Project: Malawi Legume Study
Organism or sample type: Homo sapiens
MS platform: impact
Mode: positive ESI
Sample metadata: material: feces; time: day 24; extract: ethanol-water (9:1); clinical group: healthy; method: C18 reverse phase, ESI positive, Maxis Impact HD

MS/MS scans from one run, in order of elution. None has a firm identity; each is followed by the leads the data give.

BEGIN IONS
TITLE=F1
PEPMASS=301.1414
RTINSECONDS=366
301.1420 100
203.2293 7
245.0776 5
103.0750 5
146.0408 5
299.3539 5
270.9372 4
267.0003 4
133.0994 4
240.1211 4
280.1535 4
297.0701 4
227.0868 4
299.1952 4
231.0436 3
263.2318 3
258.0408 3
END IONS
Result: Ion formula probably C16H22NaO4+. A better scan would help confirm this.

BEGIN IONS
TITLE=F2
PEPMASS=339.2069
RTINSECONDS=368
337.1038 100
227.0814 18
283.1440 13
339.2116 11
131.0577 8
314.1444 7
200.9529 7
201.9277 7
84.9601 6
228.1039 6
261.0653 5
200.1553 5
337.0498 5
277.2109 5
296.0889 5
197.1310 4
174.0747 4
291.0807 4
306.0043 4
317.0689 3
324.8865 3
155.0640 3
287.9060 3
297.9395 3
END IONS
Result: Ion formula probably C21H27N2O2+.

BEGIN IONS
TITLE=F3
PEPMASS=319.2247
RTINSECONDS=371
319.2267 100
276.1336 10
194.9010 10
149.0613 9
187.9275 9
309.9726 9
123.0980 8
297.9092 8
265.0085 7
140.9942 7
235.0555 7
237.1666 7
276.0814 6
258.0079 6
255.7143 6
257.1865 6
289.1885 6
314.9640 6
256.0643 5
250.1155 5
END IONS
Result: Ion formula probably C20H31O3+. A better scan would help confirm this.

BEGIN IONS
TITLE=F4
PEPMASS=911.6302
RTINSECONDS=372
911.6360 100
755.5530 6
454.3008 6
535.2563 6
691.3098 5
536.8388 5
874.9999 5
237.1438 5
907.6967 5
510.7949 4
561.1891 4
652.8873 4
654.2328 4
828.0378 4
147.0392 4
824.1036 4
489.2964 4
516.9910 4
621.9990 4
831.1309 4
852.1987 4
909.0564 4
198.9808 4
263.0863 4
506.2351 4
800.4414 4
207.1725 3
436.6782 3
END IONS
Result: Composition C45H92NaO16+; not identified further. Another ion of the same compound would help confirm this.

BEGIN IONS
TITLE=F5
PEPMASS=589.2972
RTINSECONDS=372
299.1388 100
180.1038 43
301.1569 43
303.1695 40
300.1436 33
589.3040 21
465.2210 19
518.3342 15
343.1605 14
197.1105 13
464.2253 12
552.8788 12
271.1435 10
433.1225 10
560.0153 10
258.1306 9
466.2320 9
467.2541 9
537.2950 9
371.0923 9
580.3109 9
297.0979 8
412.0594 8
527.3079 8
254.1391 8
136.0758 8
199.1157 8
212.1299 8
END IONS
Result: Ion C33H41N4O6+, likely [M+H]+ of C33H40N4O6; structure open. Likely class: Tetrapyrroles and derivatives. A better scan would help confirm this.
Candidates for C33H40N4O6 [M+H]+, with the chance of each: C=CC1=C(C)C(Cc2[nH]c(Cc3[nH]c(CC4NC(=O)C(C)=C4C=C)c(C)c3CCC(=O)O)c(CCC(=O)O)c2C)NC1=O: 17%; none of these: 83%
Fragment ions: m/z 136.0758 C8H10NO+; m/z 212.1299 C11H18NO3+; m/z 254.1391 C13H20NO4+; m/z 271.1435 C16H19N2O2+; m/z 297.0979 C15H13N4O3+; m/z 299.1388 C17H19N2O3+; m/z 303.1695 C17H23N2O3+; m/z 343.1605 C14H23N4O6+; m/z 371.0923 C23H15O5+; m/z 464.2253 C31H30NO3+ loss of C2H11N3O3; m/z 465.2210 C30H29N2O3+ loss of C3H12N2O3; m/z 466.2320 C26H32N3O5+ loss of C7H9NO; m/z 467.2541 C27H35N2O5+ loss of C6H6N2O; m/z 589.3040 C33H41N4O6+ (precursor)

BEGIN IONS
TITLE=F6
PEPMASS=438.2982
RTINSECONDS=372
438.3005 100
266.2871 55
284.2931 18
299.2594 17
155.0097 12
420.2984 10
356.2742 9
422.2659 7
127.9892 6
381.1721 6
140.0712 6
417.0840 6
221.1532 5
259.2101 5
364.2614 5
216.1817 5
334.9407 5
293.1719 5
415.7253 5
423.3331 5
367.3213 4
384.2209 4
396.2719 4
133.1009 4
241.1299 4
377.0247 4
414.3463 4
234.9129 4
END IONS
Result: Ion formula probably C21H45NO6P+.

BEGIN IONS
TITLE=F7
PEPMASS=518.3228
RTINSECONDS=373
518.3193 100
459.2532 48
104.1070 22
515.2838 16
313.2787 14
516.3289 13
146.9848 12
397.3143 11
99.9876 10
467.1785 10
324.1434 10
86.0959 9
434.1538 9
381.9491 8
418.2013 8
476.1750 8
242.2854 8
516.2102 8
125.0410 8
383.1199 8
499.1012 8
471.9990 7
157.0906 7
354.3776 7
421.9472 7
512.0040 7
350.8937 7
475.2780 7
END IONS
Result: Composition C24H50NNaO7P+; not identified further.

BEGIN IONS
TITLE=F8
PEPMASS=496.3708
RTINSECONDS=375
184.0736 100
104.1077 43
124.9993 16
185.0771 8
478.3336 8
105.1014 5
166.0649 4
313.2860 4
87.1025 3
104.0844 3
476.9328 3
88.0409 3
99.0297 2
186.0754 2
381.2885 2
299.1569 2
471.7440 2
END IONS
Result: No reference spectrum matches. No confident formula. Small ions: 105.1014 C4H13N2O+, 104.1077 C5H14NO+. Commonly read as 104.1077 (choline), though other structures fit.
